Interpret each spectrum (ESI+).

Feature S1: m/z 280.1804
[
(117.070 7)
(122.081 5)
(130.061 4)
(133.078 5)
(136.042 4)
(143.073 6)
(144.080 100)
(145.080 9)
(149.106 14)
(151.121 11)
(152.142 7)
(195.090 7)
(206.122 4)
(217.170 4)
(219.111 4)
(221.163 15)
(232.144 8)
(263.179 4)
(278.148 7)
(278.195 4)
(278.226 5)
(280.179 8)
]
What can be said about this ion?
Tentative composition C18H22N3+. RT 3.6 min.

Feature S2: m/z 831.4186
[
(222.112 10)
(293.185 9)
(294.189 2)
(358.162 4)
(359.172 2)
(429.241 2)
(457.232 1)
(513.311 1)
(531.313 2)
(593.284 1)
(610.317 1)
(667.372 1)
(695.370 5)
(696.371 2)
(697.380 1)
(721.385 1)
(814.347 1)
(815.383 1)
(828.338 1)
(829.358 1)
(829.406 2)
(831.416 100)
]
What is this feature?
Tentative composition C45H59N4O11+. RT 3.6 min.

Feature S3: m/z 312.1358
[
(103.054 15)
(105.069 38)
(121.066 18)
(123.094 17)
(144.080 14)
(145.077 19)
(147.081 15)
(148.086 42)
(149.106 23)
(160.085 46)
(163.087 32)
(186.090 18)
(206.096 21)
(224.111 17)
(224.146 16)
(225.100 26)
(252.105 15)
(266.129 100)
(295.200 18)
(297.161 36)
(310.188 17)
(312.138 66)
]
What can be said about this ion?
Mass differences fit CH2O2 to 266.129. Small ions: 103.054 C8H7+. Candidate ion formulas, none certain: C17H18N3O3+, score 0.23; C14H22N3O3S+, score 0.10. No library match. RT 3.1 min.

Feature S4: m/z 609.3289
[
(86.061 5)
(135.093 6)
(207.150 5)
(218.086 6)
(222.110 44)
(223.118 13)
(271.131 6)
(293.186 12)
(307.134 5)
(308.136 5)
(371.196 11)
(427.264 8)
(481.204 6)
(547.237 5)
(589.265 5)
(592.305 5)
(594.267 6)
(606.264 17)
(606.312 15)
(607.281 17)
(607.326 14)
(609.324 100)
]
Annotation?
Mass differences fit NH3 to 592.305. C33H45N4O7+; most likely C33H44N4O7 as [M+H]+. No structure assigned. This scan alone may not settle the call. RT 3.7 min.

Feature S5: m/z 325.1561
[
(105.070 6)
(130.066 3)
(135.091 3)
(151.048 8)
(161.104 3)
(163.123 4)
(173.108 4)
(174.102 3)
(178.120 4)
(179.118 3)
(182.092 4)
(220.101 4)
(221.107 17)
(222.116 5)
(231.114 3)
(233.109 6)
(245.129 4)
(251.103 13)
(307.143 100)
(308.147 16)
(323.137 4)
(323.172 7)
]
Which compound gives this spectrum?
Mass differences fit H2O to 307.143. Small ions: 105.070 C8H9+. Candidate ion formulas, none certain: C16H22FN2O4+, score 0.70; C19H21N2O3+, score 0.21. Top candidate: [M+H]+ of C16H21FN2O4. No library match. RT 3.7 min.

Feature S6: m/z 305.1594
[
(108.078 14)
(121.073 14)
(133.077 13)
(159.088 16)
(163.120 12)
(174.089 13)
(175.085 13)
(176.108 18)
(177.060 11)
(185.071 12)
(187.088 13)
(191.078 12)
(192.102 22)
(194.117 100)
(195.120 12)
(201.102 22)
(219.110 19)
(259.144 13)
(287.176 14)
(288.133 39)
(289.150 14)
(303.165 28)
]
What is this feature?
Mass differences fit NH3 to 288.133. Candidate ion formulas, none certain: C15H21N4O3+, score 0.76. Top candidate: [M+H]+ of C15H20N4O3. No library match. RT 3.0 min.

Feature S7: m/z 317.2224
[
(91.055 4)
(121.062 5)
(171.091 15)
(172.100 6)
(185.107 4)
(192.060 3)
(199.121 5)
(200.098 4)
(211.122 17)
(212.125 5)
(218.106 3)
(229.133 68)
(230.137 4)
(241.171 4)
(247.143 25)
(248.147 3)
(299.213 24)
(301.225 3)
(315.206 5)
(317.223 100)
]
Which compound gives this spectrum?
Mass differences fit H2O to 299.213. Candidate ion formulas, none certain: C19H29N2O2+, score 0.85; C17H34O3P+, score 0.14. Top candidate: [M+H]+ of C19H28N2O2. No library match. RT 3.9 min.

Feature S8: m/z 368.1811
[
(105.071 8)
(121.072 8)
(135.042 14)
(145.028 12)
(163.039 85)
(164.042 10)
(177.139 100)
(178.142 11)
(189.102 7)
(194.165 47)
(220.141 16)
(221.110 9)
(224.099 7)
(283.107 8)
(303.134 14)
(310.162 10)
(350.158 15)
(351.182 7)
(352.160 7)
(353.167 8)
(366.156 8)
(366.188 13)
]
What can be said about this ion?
Tentative composition C17H26N3O6+. Another ion of the same compound would help confirm this. RT 3.1 min.

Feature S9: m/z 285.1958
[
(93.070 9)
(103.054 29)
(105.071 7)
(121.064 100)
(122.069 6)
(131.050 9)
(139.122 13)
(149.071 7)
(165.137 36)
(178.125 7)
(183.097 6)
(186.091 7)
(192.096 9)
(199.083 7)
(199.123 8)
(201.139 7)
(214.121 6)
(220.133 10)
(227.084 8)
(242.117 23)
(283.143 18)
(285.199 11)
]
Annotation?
Tentative composition C18H25N2O+. RT 3.5 min.

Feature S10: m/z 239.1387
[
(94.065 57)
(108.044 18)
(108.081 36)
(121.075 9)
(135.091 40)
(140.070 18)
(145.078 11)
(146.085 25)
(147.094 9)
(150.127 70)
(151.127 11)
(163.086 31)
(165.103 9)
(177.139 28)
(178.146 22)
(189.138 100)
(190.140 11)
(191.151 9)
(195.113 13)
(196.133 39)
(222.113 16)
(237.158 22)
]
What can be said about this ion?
Mass differences fit NH3 to 222.113, HNCO to 196.133. C12H19N2O3+; most likely C12H18N2O3 as [M+H]+. No structure assigned. RT 3.9 min.

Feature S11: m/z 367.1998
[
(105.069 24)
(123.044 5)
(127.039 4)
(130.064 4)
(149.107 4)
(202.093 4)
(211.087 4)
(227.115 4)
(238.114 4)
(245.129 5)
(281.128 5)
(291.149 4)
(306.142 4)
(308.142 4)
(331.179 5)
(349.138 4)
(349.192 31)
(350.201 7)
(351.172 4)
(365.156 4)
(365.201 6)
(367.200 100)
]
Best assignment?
Mass differences fit 2 H2O to 331.179. Tentative composition C22H27N2O3+. RT 3.5 min.

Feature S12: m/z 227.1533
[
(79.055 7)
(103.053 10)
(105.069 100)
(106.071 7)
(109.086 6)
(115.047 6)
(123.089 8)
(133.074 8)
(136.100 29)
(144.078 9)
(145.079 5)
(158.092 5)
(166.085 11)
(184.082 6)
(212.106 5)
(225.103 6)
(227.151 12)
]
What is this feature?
Tentative composition C15H19N2+. This scan alone may not settle the call. RT 3.0 min.

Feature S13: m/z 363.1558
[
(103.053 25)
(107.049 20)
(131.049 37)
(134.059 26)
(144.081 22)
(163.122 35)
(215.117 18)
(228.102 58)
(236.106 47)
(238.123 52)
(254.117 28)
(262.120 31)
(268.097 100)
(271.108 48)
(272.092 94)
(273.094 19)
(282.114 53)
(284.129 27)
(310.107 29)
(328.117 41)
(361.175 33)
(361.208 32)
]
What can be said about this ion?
Mass differences fit H2O + NH3 to 328.117, C3H9NO2 to 272.092. Small ions: 144.081 C10H10N+. Candidate ion formulas, none certain: C18H23N2O6+, score 0.09. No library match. RT 3.1 min.

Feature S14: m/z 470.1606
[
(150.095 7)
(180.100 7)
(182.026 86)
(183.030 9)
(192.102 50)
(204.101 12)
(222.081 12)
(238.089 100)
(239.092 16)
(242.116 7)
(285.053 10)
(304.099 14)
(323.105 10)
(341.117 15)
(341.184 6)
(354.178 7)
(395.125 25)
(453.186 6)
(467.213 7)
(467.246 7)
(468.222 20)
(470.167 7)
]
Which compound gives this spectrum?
Mass differences fit C2H5NO2 to 395.125, C5H7NO3 to 341.117. C20H28N3O8S+; most likely C20H27N3O8S as [M+H]+. No structure assigned. This scan alone may not settle the call. RT 3.8 min.

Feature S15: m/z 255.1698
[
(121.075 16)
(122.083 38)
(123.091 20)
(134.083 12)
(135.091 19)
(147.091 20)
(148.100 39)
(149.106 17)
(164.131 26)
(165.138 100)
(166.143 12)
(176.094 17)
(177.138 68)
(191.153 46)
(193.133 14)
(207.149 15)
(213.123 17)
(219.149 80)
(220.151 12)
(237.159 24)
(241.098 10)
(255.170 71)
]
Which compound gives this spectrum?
Mass differences fit H2O to 237.159, 2 H2O to 219.149, C3H6 to 213.123, CH2O2 + H2O to 191.153. C13H23N2O3+; most likely C13H22N2O3 as [M+H]+. No structure assigned. RT 3.3 min.

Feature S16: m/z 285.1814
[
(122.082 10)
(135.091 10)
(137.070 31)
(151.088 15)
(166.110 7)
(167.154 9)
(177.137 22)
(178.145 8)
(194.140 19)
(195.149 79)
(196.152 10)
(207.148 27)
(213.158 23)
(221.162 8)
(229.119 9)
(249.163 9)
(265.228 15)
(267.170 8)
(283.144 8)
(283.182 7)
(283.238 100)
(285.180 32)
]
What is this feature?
Small ions: 167.154 C10H19N2+. No confident formula. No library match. RT 3.5 min.

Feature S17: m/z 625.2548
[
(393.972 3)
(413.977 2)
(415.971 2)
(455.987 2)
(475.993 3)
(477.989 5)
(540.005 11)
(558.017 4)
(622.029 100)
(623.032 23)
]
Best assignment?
Tentative composition C36H37N2O8+. Some main peaks are unassigned, so the spectrum may be mixed. RT 4.4 min.

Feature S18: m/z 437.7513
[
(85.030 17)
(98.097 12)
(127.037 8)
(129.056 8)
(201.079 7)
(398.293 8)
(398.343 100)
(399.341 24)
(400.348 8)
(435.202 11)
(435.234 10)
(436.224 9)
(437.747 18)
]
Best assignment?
Small ions: 98.097 C6H12N+, 85.030 C4H5O2+. No confident formula. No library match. RT 4.1 min.

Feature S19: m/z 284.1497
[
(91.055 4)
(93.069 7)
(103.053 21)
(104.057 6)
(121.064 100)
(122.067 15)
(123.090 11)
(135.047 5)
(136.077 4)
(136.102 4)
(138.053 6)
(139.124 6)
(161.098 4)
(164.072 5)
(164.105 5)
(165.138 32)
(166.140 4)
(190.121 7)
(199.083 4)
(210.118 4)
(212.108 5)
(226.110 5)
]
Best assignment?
Small ions: 139.124 C8H15N2+. Candidate ion formulas, none certain: C15H18N5O+, score 0.32. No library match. RT 3.5 min.

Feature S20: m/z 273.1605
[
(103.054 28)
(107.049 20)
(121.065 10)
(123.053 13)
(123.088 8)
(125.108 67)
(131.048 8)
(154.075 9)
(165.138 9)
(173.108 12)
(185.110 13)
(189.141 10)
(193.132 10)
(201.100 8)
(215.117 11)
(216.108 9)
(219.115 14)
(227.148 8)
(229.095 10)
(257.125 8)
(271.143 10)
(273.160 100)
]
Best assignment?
Small ions: 125.108 C7H13N2+. Candidate ion formulas, none certain: C16H21N2O2+, score 0.37; C13H25N2O2S+, score 0.12. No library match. RT 3.3 min.

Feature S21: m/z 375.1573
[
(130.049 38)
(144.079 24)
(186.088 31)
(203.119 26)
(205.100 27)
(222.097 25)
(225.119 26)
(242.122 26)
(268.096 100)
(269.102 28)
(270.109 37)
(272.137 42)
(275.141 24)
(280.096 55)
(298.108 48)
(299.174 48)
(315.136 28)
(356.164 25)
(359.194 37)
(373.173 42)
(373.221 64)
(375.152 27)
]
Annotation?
Mass differences fit C2H4O2 to 315.136. No confident formula. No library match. RT 3.2 min.

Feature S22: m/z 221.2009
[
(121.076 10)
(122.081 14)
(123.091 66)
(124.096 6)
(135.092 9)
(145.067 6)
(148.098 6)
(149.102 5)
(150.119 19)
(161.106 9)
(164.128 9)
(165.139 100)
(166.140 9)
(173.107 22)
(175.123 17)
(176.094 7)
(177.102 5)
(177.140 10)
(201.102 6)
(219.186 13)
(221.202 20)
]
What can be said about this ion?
Mass differences fit C4H8 to 165.139. C14H25N2+; most likely C14H24N2 as [M+H]+. No structure assigned. RT 3.5 min.

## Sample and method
Source: Solanum tuberosum
Mass spectrometer: maXis
Preparation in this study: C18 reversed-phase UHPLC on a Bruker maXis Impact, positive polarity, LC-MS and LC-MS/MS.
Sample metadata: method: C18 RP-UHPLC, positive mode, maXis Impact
Title: Food potato 2018
